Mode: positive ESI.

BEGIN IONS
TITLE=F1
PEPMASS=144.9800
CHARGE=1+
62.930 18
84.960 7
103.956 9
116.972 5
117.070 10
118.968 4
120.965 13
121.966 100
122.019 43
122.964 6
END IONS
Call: Likely inorganic or metal-containing ion. It comes off at 354 s.

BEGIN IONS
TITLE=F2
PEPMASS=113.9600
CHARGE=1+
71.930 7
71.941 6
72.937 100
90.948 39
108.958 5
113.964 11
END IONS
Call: Likely inorganic or metal-containing ion. It comes off at 354 s.

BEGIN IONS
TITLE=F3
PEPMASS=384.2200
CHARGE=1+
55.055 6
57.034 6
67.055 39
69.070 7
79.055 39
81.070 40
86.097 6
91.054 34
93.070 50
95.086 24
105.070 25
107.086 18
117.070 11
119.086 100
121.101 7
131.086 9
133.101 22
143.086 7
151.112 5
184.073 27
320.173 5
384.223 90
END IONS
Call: Ion formula probably C20H34NO4S+. It comes off at 354 s.
Peak formulas, by exact mass: 55.055 C4H7+; 57.034 C3H5O+; 67.055 C5H7+; 69.070 C5H9+; 79.055 C6H7+; 81.070 C6H9+; 86.097 C5H12N+; 91.054 C7H7+; 93.070 C7H9+; 95.086 C7H11+; 105.070 C8H9+; 107.086 C8H11+; 117.070 C9H9+; 119.086 C9H11+; 121.101 C9H13+; 131.086 C10H11+; 133.101 C10H13+; 143.086 C11H11+; 151.112 C10H15O+; 184.073 C9H12O4+•; 384.223 precursor

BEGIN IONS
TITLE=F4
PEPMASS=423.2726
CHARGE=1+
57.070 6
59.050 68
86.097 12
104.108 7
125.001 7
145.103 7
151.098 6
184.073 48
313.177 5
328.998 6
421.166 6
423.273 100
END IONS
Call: Small ions: 104.108 C5H14NO+, 86.097 C5H12N+, 59.050 C3H7O+, 57.070 C4H9+. No confident formula. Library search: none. It comes off at 356 s.

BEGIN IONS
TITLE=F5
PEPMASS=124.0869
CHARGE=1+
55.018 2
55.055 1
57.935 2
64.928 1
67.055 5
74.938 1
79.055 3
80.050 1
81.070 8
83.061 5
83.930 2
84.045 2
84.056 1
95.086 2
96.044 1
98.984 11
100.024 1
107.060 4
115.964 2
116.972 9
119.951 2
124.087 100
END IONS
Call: The ion is C6H10N3+. It comes off at 357 s.

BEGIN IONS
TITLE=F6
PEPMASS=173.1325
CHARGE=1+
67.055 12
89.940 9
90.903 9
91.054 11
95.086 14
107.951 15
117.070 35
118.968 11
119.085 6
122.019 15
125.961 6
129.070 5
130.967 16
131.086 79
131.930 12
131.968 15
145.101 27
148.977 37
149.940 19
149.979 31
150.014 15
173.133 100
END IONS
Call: The ion is C13H17+. This scan alone may not settle the call. It comes off at 357 s.

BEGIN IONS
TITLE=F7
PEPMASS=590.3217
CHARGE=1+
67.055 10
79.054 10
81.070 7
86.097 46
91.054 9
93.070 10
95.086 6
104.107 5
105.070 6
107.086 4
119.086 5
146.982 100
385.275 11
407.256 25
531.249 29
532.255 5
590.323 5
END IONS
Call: Tentatively the lipid LPC 22:6 (C30H50NO7P, [M+Na]+). It comes off at 357 s.
Peak formulas, by exact mass: 67.055 C5H7+; 79.054 C6H7+; 81.070 C6H9+; 86.097 C5H12N+; 91.054 C7H7+; 93.070 C7H9+; 95.086 C7H11+; 104.107 C5H14NO+; 105.070 C8H9+; 107.086 C8H11+; 119.086 C9H11+; 146.982 C2H5NaO4P+; 385.275 C25H37O3+; 531.249 C27H41NaO7P+ (C3H9N lost); 590.323 precursor

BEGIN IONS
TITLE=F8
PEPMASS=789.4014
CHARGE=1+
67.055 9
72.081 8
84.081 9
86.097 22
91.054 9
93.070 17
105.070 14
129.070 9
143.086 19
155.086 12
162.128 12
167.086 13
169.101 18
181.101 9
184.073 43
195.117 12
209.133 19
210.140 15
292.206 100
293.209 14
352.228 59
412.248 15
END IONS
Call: Small ions: 169.101 C13H13+, 162.128 C11H16N+, 155.086 C12H11+, 143.086 C11H11+, 129.070 C10H9+, 105.070 C8H9+, 93.070 C7H9+, 91.054 C7H7+, 86.097 C5H12N+, 84.081 C5H10N+, 72.081 C4H10N+, 67.055 C5H7+. No confident formula. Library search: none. It comes off at 358 s.

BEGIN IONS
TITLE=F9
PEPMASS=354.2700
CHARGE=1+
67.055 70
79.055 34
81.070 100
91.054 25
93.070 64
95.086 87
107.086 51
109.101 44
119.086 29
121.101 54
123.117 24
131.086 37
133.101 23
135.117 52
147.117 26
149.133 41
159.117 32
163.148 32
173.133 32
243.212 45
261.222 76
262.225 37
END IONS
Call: Small ions: 149.133 C11H17+, 147.117 C11H15+, 135.117 C10H15+, 133.101 C10H13+, 131.086 C10H11+, 123.117 C9H15+, 121.101 C9H13+, 119.086 C9H11+, 109.101 C8H13+, 107.086 C8H11+, 95.086 C7H11+, 93.070 C7H9+, 91.054 C7H7+, 81.070 C6H9+, 79.055 C6H7+, 67.055 C5H7+. Commonly read as 91.054 (benzyl or tropylium), though other structures fit. No confident formula. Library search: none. It comes off at 358 s.

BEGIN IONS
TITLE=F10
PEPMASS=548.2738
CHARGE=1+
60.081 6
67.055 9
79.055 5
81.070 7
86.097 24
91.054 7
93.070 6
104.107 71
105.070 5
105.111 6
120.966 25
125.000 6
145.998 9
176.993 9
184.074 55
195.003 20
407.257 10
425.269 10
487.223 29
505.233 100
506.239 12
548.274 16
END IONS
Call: Ion formula probably C27H44NNaO7P+. It comes off at 359 s.
Peak formulas, by exact mass: 60.081 C3H10N+; 67.055 C5H7+; 79.055 C6H7+; 81.070 C6H9+; 86.097 C5H12N+; 91.054 C7H7+; 93.070 C7H9+; 104.107 C5H14NO+; 105.070 C8H9+; 145.998 C2H6NNaO3P+; 176.993 C3H7NaO5P+; 195.003 C3H9NaO6P+; 487.223 C25H37NaO6P+ (C2H7NO lost); 505.233 C25H39NaO7P+ (C2H5N lost); 548.274 precursor

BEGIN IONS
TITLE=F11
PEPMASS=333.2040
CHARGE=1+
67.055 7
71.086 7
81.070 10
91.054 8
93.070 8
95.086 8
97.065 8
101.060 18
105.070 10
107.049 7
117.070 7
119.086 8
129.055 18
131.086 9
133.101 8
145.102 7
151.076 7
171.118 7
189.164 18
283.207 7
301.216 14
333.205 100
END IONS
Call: Small ions: 151.076 C9H11O2+, 133.101 C10H13+, 131.086 C10H11+, 129.055 C6H9O3+, 119.086 C9H11+, 117.070 C9H9+, 107.049 C7H7O+, 105.070 C8H9+, 101.060 C5H9O2+, 97.065 C6H9O+, 95.086 C7H11+, 93.070 C7H9+, 91.054 C7H7+, 81.070 C6H9+, 71.086 C5H11+, 67.055 C5H7+. Commonly read as 91.054 (benzyl or tropylium), though other structures fit. Formula candidates: C18H30NaO4+ (score 0.24, explains 90%). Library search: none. It comes off at 360 s.

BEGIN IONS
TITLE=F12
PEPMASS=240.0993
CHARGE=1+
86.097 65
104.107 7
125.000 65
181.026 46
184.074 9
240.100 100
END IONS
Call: Tentatively C[N+](C)(C)CCOP(=O)(O)OCCC=O or a related isomer (C8H19NO5P, [M]+). It comes off at 360 s.
Peak formulas, by exact mass: 86.097 C5H12N+; 104.107 C5H14NO+; 125.000 C2H6O4P+; 181.026 C5H10O5P+ (C3H9N lost); 184.074 C5H15NO4P+ (C3H4O lost); 240.100 precursor
Ranked candidates: Glycero-3-phosphocholine, C[N+](C)(C)CCOP(=O)([O-])OCC(O)CO as [M+H-H2O]+ 0.30; C[N+](C)(C)CCOP(=O)(O)OCCC=O as [M]+ 0.21; C[N+](C)(C)CCOP(=O)([O-])OCC1CO1 as [M+H]+ 0.06; 2-oxopropyl 2-(trimethylazaniumyl)ethyl phosphate, CC(=O)COP(=O)([O-])OCC[N+](C)(C)C as [M]+ 0.06; not listed 0.37

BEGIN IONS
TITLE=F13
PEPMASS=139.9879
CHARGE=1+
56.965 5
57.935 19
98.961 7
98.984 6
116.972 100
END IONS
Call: Likely inorganic or metal-containing ion. It comes off at 361 s.

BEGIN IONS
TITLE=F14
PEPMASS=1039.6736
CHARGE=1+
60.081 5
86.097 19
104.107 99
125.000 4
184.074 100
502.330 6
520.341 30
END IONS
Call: Ion formula probably C52H101N2O14P2+. It comes off at 362 s.
Peak formulas, by exact mass: 60.081 C3H10N+; 86.097 C5H12N+; 104.107 C5H14NO+; 125.000 C2H6O4P+; 184.074 C5H15NO4P+

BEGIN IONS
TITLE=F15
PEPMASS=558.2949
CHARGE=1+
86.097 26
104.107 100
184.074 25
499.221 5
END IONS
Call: Tentatively the lipid LPC 18:2 (C26H50NO7P, [M+K]+). It comes off at 362 s.
Peak formulas, by exact mass: 86.097 C5H12N+; 104.107 C5H14NO+; 499.221 C23H41KO7P+ (C3H9N lost)

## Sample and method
Sample origin: Mus musculus
Mass spectrometer: Q Exactive
Preparation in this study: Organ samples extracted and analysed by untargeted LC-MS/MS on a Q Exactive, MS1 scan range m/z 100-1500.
Sex: female
Material: heart
Dataset: ABX 3D Mouse Plates 22-28
